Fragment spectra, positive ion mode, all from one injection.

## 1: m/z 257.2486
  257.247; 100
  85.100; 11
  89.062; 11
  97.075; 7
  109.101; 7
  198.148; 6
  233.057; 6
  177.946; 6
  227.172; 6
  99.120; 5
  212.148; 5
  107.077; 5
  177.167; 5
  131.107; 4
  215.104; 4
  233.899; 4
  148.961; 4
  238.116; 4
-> Best ion formula, uncertain: C16H33O2+. A better scan would help confirm this. Retention 10.7 min.

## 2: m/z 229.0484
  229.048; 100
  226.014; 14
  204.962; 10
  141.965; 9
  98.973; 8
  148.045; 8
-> Best ion formula, uncertain: C11H10NaO4+. This ion alone may not settle the call. Retention 5.6 min.

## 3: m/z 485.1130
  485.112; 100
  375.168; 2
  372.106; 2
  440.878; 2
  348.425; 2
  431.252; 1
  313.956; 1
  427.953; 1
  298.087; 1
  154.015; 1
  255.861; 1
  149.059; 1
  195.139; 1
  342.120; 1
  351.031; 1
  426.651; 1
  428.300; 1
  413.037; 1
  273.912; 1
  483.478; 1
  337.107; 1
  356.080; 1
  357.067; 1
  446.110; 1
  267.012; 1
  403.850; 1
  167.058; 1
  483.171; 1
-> Best ion formula, uncertain: C23H21F3N2NaO3S+. This ion alone may not settle the call. Retention 9.9 min.

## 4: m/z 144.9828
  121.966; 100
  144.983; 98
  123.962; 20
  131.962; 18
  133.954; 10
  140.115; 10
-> Best ion formula, uncertain: C2H7ClO3P+. A better scan would help confirm this. Some main peaks are unassigned, so the spectrum may be mixed. Retention 11.0 min.

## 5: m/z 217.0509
  217.050; 100 = C12H9O4+ (precursor)
  202.026; 44
  174.032; 9
  204.052; 6
  196.117; 5
  194.988; 5
  115.054; 4 = C9H7+
  175.035; 4
  203.038; 3
  168.966; 3
  161.101; 3
-> The ion is C12H9O4+. A better scan would help confirm this. Confidence 0.95. Retention 5.8 min.
Structure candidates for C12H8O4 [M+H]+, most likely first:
4-methoxyfuro[2,3-f]chromen-7-one, COc1cc2oc(=O)ccc2c2occc12: 4%
Isobergaptene, COc1cc2occc2c2oc(=O)ccc12: 4%
4-methoxyfuro[2,3-g]isochromen-5-one, COc1c2ccoc2cc2ccoc(=O)c12: 3%
other: 89%

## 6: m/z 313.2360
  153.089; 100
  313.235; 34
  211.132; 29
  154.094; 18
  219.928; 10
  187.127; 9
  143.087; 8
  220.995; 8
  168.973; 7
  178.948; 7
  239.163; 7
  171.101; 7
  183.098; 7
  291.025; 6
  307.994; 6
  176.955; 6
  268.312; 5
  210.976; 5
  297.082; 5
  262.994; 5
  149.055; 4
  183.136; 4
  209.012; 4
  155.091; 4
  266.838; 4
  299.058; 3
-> Candidate ion formulas, none certain: C18H33O4+ 0.25. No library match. Retention 8.8 min.

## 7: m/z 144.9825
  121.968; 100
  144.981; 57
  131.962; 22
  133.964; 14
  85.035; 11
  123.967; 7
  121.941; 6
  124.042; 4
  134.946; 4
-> Reads as inorganic or metal-containing ion. Confidence 0.80. Retention 10.9 min.

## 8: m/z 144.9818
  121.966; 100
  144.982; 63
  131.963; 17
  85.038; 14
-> Best ion formula, uncertain: C5H2N2NaS+. A better scan would help confirm this. Some main peaks are unassigned, so the spectrum may be mixed. Retention 10.4 min.

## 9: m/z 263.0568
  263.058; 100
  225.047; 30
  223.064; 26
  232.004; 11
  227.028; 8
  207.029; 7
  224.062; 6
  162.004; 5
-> Reads as siloxane background ion. Confidence 0.95. Retention 6.1 min.

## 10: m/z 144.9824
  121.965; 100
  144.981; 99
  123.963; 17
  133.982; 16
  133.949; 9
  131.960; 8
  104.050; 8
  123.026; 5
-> Reads as inorganic or metal-containing ion. Confidence 0.80. Retention 11.0 min.

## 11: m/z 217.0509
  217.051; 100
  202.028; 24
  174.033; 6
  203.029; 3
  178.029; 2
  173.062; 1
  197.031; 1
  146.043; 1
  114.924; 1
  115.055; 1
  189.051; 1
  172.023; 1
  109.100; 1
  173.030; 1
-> Candidate ion formulas, none certain: C9H13O4S+ 0.22. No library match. Retention 5.7 min.

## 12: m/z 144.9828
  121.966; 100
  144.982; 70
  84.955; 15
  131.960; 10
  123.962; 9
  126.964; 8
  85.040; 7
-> Best ion formula, uncertain: C5H2N2NaS+. A better scan would help confirm this. Some main peaks are unassigned, so the spectrum may be mixed. Retention 10.7 min.

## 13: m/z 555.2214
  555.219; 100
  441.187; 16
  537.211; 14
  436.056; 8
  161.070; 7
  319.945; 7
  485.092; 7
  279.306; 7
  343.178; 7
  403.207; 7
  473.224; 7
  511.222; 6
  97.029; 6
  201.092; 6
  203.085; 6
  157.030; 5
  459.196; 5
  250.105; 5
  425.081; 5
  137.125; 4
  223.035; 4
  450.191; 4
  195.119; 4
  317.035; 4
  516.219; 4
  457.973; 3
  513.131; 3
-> Losses from the precursor: H2O to 537.211. No confident formula. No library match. Retention 5.0 min.

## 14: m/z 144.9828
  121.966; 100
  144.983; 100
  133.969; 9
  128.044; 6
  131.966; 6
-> Best ion formula, uncertain: C5H2N2NaS+. Retention 11.1 min.

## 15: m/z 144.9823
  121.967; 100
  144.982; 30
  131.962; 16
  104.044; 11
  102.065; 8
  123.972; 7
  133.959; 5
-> Best ion formula, uncertain: C5H2N2NaS+. A better scan would help confirm this. Some main peaks are unassigned, so the spectrum may be mixed. Retention 10.8 min.

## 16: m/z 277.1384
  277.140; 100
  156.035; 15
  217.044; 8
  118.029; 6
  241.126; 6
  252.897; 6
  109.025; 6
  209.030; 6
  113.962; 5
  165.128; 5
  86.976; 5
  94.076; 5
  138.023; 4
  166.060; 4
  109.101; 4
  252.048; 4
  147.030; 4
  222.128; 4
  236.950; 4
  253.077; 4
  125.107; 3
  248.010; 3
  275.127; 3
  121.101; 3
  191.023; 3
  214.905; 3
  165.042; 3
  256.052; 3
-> No confident formula. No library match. Retention 7.9 min.

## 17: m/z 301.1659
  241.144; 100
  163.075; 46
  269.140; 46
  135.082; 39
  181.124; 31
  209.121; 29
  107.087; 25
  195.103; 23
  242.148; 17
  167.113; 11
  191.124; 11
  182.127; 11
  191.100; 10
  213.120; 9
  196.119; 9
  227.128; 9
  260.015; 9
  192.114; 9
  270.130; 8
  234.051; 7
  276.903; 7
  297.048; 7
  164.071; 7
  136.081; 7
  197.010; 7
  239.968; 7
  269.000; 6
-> Losses from the precursor: CH4O to 269.140, C2H4O2 to 241.144. No confident formula. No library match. Retention 6.9 min.

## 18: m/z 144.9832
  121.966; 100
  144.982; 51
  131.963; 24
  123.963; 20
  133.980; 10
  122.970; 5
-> Best ion formula, uncertain: C5H2N2NaS+. A better scan would help confirm this. Some main peaks are unassigned, so the spectrum may be mixed. Retention 11.1 min.

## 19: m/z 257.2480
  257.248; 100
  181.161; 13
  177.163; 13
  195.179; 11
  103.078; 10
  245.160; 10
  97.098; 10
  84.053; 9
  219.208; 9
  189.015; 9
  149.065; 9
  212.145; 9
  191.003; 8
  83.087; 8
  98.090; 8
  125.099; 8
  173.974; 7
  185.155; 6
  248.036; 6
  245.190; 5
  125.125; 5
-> Best ion formula, uncertain: C16H33O2+. A better scan would help confirm this. Retention 10.7 min.

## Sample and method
Sample origin: Citrus medica
Acquired on: maXis 4G
Study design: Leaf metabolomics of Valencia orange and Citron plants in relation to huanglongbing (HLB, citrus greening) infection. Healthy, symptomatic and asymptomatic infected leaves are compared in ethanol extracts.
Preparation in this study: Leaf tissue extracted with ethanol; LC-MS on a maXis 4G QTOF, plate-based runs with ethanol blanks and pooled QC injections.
Extract: ethanol
Strain: Citron
Material: leaf
Dataset: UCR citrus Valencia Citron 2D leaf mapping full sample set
Tags: citrus, HLB, greening, leaf, orange, citron
Repository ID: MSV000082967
